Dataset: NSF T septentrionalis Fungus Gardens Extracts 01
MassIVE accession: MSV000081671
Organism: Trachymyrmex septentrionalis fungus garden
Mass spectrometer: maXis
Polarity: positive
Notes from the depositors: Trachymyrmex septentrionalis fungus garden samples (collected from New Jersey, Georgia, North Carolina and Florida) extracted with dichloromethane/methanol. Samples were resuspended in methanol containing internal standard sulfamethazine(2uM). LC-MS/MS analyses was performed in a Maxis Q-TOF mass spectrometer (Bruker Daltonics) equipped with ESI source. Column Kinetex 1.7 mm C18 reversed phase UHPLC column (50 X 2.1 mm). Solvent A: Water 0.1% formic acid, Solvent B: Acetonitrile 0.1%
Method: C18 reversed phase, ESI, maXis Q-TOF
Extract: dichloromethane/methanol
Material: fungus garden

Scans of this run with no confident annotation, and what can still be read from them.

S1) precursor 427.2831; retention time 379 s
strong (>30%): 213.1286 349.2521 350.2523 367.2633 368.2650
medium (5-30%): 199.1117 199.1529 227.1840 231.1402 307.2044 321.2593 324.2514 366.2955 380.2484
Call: Best ion formula, uncertain: C27H39O4+. Much of the strong signal is not assigned to this ion.

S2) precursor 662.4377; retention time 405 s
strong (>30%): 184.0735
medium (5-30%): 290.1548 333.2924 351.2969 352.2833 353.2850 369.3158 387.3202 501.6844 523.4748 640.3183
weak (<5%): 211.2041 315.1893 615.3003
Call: C34H65NO9P+; most likely C34H66NO10P as [M+H-H2O]+. No structure assigned. Likely class: Glycerophospholipids.
Peak formulas, by exact mass: m/z 184.0735 C5H15NO4P+; m/z 290.1548 C20H20NO+; m/z 352.2833 C21H38NO3+; m/z 353.2850 C25H37O+

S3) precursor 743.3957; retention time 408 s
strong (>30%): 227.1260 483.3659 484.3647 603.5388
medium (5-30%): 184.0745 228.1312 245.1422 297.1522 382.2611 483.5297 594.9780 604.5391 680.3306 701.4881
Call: Best ion formula, uncertain: C34H64O15P+. A better scan would help confirm this.

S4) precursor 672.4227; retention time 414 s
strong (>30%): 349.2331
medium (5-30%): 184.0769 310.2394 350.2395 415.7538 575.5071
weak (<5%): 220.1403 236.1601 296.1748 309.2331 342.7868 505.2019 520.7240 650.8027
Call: Best ion formula, uncertain: C35H63NO9P+. Another ion of the same compound would help confirm this. Much of the strong signal is not assigned to this ion.

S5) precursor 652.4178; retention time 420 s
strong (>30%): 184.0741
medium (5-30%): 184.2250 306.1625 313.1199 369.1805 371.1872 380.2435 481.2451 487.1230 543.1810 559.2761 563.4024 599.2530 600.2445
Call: A weak lead: PS 26:0, C32H62NO10P, [M+H]+.
Peak formulas, by exact mass: m/z 184.0741 C5H15NO4P+; m/z 313.1199 C15H22O5P+

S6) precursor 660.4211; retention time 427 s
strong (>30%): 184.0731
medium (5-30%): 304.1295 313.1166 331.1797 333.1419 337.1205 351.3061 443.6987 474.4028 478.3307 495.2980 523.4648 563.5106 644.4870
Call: Best ion formula, uncertain: C32H64NNaO9P+. Another ion of the same compound would help confirm this.
Peak formulas, by exact mass: m/z 313.1166 C13H23NaO5P+

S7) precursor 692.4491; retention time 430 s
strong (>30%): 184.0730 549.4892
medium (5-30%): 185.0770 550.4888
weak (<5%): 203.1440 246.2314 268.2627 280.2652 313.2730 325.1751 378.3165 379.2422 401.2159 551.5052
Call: C35H67NO10P+; most likely C35H66NO10P as [M+H]+. No structure assigned.
Peak formulas, by exact mass: m/z 184.0730 C5H15NO4P+; m/z 313.2730 C19H37O3+; m/z 378.3165 C27H40N+

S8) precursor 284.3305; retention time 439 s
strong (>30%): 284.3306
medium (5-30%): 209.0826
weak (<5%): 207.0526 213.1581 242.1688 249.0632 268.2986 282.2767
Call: Best ion formula, uncertain: C19H42N+.
